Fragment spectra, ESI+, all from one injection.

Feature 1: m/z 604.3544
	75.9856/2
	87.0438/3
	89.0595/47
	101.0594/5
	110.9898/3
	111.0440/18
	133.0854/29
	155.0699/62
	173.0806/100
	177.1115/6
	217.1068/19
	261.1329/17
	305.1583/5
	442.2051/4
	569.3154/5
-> [M+NH4]+ of C26H50O14; a weak lead is O=C(O)CCCCC(=O)OCCOCCOCCOCCOCCOCCOCCOCCOCCOCCO or something close to it. (p = 0.51). tR 2.8 min.
Assigned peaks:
569.3154 C26H49O13+ loss of H2O + NH3
305.1583 C14H25O7+
261.1329 C12H21O6+
217.1068 C10H17O5+
177.1115 C8H17O4+
173.0806 C8H13O4+
155.0699 C8H11O3+
133.0854 C6H13O3+
111.0440 C6H7O2+
101.0594 C5H9O2+
89.0595 C4H9O2+
Structure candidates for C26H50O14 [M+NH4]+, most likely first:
O=C(O)CCCCC(=O)OCCOCCOCCOCCOCCOCCOCCOCCOCCOCCO 43%
none of these 57%

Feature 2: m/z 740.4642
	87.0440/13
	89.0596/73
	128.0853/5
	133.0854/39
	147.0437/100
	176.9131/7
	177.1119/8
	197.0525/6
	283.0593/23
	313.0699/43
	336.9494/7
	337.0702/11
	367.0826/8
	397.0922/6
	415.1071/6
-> Best ion formula, uncertain: C32H70NO17+. The call may need more than this one scan. (p = 0.60). tR 2.6 min.
Assigned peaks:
313.0699 C17H13O6+
283.0593 C16H11O5+
177.1119 C8H17O4+
147.0437 C9H7O2+
133.0854 C6H13O3+
89.0596 C4H9O2+
87.0440 C4H7O2+
Structure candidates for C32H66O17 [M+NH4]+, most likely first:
HO-PEG16-OH, OCCOCCOCCOCCOCCOCCOCCOCCOCCOCCOCCOCCOCCOCCOCCOCCO 32%
none of these 68%

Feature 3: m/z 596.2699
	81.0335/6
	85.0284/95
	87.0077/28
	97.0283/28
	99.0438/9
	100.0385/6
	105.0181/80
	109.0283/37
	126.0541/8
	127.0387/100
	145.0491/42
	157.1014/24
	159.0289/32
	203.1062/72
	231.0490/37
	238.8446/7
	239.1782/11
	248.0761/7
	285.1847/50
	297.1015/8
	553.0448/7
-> Best ion formula, uncertain: C29H42NO12+. (p = 0.78). tR 4.0 min.
Assigned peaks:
285.1847 C19H25O2+
248.0761 C9H14NO7+
239.1782 C18H23+
231.0490 C9H11O7+
203.1062 C13H15O2+
159.0289 C6H7O5+
157.1014 C12H13+
145.0491 C6H9O4+
127.0387 C6H7O3+
109.0283 C6H5O2+
105.0181 C3H5O4+
99.0438 C5H7O2+
97.0283 C5H5O2+
87.0077 C3H3O3+
85.0284 C4H5O2+
81.0335 C5H5O+

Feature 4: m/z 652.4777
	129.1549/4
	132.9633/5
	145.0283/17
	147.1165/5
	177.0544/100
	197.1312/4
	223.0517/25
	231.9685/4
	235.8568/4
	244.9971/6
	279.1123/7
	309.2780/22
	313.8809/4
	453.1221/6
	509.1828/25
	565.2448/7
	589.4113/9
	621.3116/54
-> [M+NH4]+ of C37H62O8; a weak lead is COc1cc(C=CC(=O)OCCCCCCCCCCCCCCCCCCCCCCCC(=O)OCC(O)CO)ccc1O or something close to it. (p = 0.60). tR 5.8 min.
Assigned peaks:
589.4113 C35H57O7+ loss of C2H9NO
309.2780 C20H37O2+
177.0544 C10H9O3+
147.1165 C11H15+
145.0283 C9H5O2+
Structure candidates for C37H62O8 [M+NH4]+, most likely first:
COc1cc(C=CC(=O)OCCCCCCCCCCCCCCCCCCCCCCCC(=O)OCC(O)CO)ccc1O 60%
none of these 40%

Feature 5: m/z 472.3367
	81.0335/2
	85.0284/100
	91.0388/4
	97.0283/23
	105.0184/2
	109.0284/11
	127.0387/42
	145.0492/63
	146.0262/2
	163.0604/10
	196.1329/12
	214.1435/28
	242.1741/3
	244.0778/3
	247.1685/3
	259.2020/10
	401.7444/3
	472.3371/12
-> Ion formula C24H46N3O6+; adduct and structure open. A better scan would help confirm this. (p = 0.92). tR 2.9 min.
Assigned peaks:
472.3371 precursor
259.2020 C13H27N2O3+
214.1435 C11H20NO3+
196.1329 C11H18NO2+
163.0604 C6H11O5+
145.0492 C6H9O4+
127.0387 C6H7O3+
109.0284 C6H5O2+
97.0283 C5H5O2+
91.0388 C3H7O3+
85.0284 C4H5O2+

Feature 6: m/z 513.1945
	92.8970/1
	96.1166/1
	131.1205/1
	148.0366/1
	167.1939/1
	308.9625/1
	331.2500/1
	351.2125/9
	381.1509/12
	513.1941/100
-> Precursor loses C5H8O4 to 381.1509. Ranked ion formulas (unconfirmed): C22H34NaO12+ 0.28. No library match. tR 3.0 min.

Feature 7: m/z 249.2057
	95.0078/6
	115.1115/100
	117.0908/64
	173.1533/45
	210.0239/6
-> [M+H]+ of C13H28O4; a weak lead is Tri(propylene glycol) butyl ether, CCCCOCC(C)OCC(C)OCC(C)O or something close to it. Likely class: Organooxygen compounds. (p = 0.53). tR 4.0 min.
Assigned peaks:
173.1533 C10H21O2+ loss of C3H8O2
117.0908 C6H13O2+ loss of C7H16O2
115.1115 C7H15O+ loss of C6H14O3
Structure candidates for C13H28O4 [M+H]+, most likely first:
Tri(propylene glycol) butyl ether, CCCCOCC(C)OCC(C)OCC(C)O 38%
1-[1-(2-butoxypropoxy)propan-2-yloxy]propan-2-ol, CCCCOC(C)COCC(C)OCC(C)O 16%
Tripropylene glycol butyl ether, CCCCOC(CC)OC(C)COC(O)CC 5%
2-[2-(2-butoxypropoxy)propoxy]propan-1-ol, CCCCOC(C)COC(C)COC(C)CO 5%
none of these 36%

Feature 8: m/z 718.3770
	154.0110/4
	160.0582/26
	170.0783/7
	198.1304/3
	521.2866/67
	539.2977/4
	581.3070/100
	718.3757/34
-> Best ion formula, uncertain: C36H57NNaO12+. This ion alone may not settle the call. (p = 0.87). tR 3.4 min.
Assigned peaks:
718.3757 precursor
581.3070 C32H46NaO8+ loss of C4H11NO4
521.2866 C30H42NaO6+ loss of C6H15NO6
170.0783 C6H13NNaO3+
160.0582 C4H11NNaO4+

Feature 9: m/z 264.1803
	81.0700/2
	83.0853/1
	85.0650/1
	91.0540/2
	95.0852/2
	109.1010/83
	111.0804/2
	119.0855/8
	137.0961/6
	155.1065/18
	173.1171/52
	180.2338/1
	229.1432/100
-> A weak lead: MG 9:1;O, C12H22O5, [M+NH4]+. (p = 0.57). tR 2.8 min.
Assigned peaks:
229.1432 C12H21O4+ loss of H2O + NH3
173.1171 C9H17O3+ loss of C3H9NO2
155.1065 C9H15O2+ loss of C3H11NO3
137.0961 C9H13O+ loss of C3H13NO4
119.0855 C9H11+ loss of C3H15NO5
109.1010 C8H13+ loss of C4H13NO5

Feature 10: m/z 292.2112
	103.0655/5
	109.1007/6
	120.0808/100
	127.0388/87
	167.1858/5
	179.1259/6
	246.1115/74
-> By mass alone: 120.0808 C8H10N+. Possible markers: 120.0808 (phenylalanine immonium). No confident formula. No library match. tR 2.6 min.

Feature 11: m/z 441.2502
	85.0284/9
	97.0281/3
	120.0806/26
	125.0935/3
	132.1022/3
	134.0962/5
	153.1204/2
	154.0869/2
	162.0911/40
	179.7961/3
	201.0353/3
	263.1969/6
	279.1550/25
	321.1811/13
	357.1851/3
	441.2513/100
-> By mass alone: 134.0962 C9H12N+, 132.1022 C6H14NO2+, 120.0806 C8H10N+, 85.0284 C4H5O2+. Possible markers: 120.0806 (phenylalanine immonium). No confident formula. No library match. tR 2.9 min.

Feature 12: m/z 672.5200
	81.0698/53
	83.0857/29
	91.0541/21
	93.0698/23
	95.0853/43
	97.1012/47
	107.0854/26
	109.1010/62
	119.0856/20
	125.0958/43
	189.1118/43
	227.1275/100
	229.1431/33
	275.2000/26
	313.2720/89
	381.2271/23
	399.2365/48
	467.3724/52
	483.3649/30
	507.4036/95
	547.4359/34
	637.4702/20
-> Ranked ion formulas (unconfirmed): C41H70NO6+ 0.74. If right, neutral C41H66O6, [M+NH4]+. Assuming C41H70NO6+: fragment formulas: 547.4359 C34H59O5+, 507.4036 C31H55O5+, 467.3724 C28H51O5+, 381.2271 C21H33O6+, 313.2720 C19H37O3+, 275.2000 C18H27O2+, 229.1431 C12H21O4+, 227.1275 C12H19O4+, 189.1118 C9H17O4+, 125.0958 C8H13O+, 119.0856 C9H11+, 109.1010 C8H13+, 107.0854 C8H11+, 97.1012 C7H13+, 95.0853 C7H11+, 93.0698 C7H9+, 91.0541 C7H7+, 83.0857 C6H11+, 81.0698 C6H9+. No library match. tR 6.0 min.

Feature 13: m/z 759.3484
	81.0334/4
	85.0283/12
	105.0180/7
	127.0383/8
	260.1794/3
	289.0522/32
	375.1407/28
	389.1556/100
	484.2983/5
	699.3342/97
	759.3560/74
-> By mass alone: 105.0180 C3H5O4+, 85.0283 C4H5O2+. No confident formula. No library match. tR 3.5 min.

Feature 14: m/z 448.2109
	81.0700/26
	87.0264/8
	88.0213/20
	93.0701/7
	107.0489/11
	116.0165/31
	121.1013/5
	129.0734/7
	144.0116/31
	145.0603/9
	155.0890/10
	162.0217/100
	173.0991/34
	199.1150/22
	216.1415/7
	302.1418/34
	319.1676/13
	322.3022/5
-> Ion C19H34N3O7S+, likely [M+H]+ of C19H33N3O7S; structure open. (p = 0.97). tR 2.7 min.
Assigned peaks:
319.1676 C14H27N2O4S+ loss of C5H7NO3
302.1418 C14H24NO4S+ loss of C5H10N2O3
216.1415 C11H22NOS+
199.1150 C11H19OS+
173.0991 C9H17OS+
162.0217 C5H8NO3S+
155.0890 C9H15S+
145.0603 C5H9N2O3+
144.0116 C5H6NO2S+
129.0734 C7H13S+
121.1013 C9H13+
116.0165 C4H6NOS+
107.0489 C7H7O+
93.0701 C7H9+
88.0213 C3H6NS+
87.0264 C4H7S+
81.0700 C6H9+
Structure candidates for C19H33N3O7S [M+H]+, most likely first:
CCCCCCC(CC=O)SCC(NC(=O)CCC(N)C(=O)O)C(=O)NCC(=O)O 30%
none of these 70%

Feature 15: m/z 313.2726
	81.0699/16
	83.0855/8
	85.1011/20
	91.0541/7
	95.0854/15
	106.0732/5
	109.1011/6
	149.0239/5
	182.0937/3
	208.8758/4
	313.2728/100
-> A weak lead: MG 16:0, C19H38O4, [M+H-H2O]+. (p = 0.61). tR 5.3 min.
Assigned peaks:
313.2728 precursor
109.1011 C8H13+
95.0854 C7H11+
91.0541 C7H7+
85.1011 C6H13+
83.0855 C6H11+
81.0699 C6H9+

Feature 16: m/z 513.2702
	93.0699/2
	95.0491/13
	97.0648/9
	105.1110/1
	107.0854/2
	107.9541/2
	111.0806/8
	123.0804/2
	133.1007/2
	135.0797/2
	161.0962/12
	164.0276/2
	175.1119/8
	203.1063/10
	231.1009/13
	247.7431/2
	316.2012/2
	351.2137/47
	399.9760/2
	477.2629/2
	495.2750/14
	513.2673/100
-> By mass alone: 111.0806 C7H11O+, 97.0648 C6H9O+, 95.0491 C6H7O+. No confident formula. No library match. tR 3.1 min.

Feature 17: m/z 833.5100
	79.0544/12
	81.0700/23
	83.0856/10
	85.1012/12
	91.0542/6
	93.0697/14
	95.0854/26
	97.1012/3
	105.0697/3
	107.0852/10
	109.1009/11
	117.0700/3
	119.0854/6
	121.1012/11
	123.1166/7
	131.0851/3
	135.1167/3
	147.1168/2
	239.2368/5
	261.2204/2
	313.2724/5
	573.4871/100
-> By mass alone: 123.1166 C9H15+, 121.1012 C9H13+, 119.0854 C9H11+, 109.1009 C8H13+, 107.0852 C8H11+, 95.0854 C7H11+, 93.0697 C7H9+, 91.0542 C7H7+, 85.1012 C6H13+, 83.0856 C6H11+, 81.0700 C6H9+, 79.0544 C6H7+. No confident formula. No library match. tR 5.2 min.

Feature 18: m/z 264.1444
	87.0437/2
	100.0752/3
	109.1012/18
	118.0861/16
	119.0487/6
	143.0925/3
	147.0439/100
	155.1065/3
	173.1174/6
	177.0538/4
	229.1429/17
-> Precursor loses C6H10O4 to 118.0861. By mass alone: 173.1174 C9H17O3+, 118.0861 C5H12NO2+. No confident formula. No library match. tR 2.5 min.

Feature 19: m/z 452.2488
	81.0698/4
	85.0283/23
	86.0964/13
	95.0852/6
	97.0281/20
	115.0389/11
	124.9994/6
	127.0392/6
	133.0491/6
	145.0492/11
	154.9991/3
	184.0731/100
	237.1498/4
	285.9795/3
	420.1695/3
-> By mass alone: 127.0392 C6H7O3+, 115.0389 C5H7O3+, 97.0281 C5H5O2+, 95.0852 C7H11+, 86.0964 C5H12N+, 85.0283 C4H5O2+. No confident formula. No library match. tR 3.0 min.

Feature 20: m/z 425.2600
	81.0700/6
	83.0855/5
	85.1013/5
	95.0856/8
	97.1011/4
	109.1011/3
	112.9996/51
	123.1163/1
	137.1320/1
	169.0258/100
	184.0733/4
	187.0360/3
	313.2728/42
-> By mass alone: 95.0856 C7H11+, 85.1013 C6H13+, 81.0700 C6H9+. No confident formula. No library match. tR 5.3 min.

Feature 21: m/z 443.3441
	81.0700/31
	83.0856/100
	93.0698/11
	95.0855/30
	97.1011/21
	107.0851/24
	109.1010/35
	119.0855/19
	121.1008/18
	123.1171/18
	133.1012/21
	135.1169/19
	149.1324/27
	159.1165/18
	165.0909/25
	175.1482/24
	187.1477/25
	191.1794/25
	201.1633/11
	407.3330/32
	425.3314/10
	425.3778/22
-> By mass alone: 159.1165 C12H15+, 149.1324 C11H17+, 135.1169 C10H15+, 133.1012 C10H13+, 123.1171 C9H15+, 121.1008 C9H13+, 119.0855 C9H11+, 109.1010 C8H13+, 107.0851 C8H11+, 97.1011 C7H13+, 95.0855 C7H11+, 93.0698 C7H9+, 83.0856 C6H11+, 81.0700 C6H9+. No confident formula. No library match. tR 5.8 min.

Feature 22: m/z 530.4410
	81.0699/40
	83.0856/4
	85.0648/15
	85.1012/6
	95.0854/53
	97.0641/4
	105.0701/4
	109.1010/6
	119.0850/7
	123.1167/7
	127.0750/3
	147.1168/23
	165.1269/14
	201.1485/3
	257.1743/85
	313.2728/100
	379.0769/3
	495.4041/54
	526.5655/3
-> Best ion formula, uncertain: C30H60NO6+. tR 6.0 min.
Assigned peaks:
495.4041 C30H55O5+ loss of H2O + NH3
313.2728 C19H37O3+
257.1743 C14H25O4+
165.1269 C11H17O+
147.1168 C11H15+
123.1167 C9H15+
119.0850 C9H11+
109.1010 C8H13+
95.0854 C7H11+
85.1012 C6H13+
85.0648 C5H9O+
83.0856 C6H11+
81.0699 C6H9+

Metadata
Organism: Cucumis melo
MS platform: Q Exactive
Time: 5 days
Genotype: FZB42 fen mutant
Material: root, start section
Treatment: Bacillus velezensis FZB42
Data set: bacterized roots
